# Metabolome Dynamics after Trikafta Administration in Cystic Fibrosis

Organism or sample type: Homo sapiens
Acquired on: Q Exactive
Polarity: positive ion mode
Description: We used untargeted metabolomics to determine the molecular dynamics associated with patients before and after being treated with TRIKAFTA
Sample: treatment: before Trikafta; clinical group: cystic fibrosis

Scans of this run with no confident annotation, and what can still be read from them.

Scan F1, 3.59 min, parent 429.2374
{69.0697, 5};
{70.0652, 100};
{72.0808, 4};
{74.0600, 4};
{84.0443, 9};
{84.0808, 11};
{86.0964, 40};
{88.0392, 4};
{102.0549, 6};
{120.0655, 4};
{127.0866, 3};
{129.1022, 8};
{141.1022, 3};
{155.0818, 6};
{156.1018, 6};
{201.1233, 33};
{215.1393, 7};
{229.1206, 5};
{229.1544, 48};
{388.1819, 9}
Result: Formula candidates: C24H33N2O5+ (92% of fragment height). By mass alone: 86.0964 C5H12N+, 84.0808 C5H10N+, 70.0652 C4H8N+. Often a marker: 86.0964 (leucine or isoleucine immonium), 70.0652 (proline immonium); isomers are possible.

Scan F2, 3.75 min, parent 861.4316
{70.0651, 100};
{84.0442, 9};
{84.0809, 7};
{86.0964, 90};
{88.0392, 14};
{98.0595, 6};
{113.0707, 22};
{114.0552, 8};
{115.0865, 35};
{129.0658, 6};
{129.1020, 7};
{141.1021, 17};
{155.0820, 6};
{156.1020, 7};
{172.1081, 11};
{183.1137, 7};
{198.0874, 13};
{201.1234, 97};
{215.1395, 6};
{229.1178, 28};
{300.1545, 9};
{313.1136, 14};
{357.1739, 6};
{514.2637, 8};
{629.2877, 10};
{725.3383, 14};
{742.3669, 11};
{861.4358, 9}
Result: By mass alone: 115.0865 C5H11N2O+, 86.0964 C5H12N+, 70.0651 C4H8N+. Often a marker: 86.0964 (leucine or isoleucine immonium), 70.0651 (proline immonium); isomers are possible.

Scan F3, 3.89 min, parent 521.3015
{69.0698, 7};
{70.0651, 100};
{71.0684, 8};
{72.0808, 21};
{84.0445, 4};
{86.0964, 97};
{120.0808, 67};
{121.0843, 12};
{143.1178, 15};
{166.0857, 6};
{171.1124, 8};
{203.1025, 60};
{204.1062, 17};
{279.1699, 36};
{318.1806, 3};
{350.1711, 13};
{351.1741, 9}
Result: By mass alone: 120.0808 C8H10N+, 86.0964 C5H12N+, 70.0651 C4H8N+. Often a marker: 120.0808 (phenylalanine immonium), 86.0964 (leucine or isoleucine immonium), 70.0651 (proline immonium); isomers are possible.

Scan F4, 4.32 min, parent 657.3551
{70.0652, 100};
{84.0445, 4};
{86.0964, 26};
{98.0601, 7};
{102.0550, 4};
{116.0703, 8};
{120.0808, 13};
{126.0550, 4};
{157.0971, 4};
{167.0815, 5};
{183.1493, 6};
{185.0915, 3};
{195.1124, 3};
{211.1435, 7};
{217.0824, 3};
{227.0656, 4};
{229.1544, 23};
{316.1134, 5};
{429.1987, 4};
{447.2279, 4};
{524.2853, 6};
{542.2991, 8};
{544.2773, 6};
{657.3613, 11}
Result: By mass alone: 120.0808 C8H10N+, 86.0964 C5H12N+, 70.0652 C4H8N+. Often a marker: 86.0964 (leucine or isoleucine immonium), 70.0652 (proline immonium); isomers are possible.

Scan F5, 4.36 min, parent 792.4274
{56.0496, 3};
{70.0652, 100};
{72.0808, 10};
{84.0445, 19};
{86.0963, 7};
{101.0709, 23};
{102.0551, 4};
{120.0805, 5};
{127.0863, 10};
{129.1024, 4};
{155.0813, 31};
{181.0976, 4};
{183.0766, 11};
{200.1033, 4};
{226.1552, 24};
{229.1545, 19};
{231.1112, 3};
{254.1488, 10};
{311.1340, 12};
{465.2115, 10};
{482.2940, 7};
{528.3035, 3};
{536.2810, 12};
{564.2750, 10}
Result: By mass alone: 155.0813 C7H11N2O2+, 101.0709 C4H9N2O+, 70.0652 C4H8N+. Often a marker: 70.0652 (proline immonium); isomers are possible.

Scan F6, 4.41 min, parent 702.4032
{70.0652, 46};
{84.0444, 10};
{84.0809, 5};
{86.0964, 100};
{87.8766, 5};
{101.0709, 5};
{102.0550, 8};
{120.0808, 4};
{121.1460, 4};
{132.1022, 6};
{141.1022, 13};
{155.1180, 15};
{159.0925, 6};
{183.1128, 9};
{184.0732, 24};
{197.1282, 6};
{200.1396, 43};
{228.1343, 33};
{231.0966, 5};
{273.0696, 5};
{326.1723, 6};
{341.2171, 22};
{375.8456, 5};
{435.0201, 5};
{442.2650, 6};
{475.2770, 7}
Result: Formula candidates: C40H53FN5O5+ (97% of fragment height). By mass alone: 155.1180 C8H15N2O+, 86.0964 C5H12N+, 70.0652 C4H8N+. Often a marker: 70.0652 (proline immonium); isomers are possible.

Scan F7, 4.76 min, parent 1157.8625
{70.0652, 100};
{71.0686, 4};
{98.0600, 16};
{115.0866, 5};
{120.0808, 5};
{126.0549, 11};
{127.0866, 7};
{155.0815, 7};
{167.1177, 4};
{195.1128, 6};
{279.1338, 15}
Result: By mass alone: 126.0549 C6H8NO2+, 98.0600 C5H8NO+, 70.0652 C4H8N+. Often a marker: 70.0652 (proline immonium); isomers are possible.

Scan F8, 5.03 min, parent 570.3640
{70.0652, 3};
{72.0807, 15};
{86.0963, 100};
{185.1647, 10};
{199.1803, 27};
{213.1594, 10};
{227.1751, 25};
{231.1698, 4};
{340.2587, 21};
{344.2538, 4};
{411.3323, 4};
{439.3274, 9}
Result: Best ion formula, uncertain: C31H48N5O5+. Confidence 0.70.
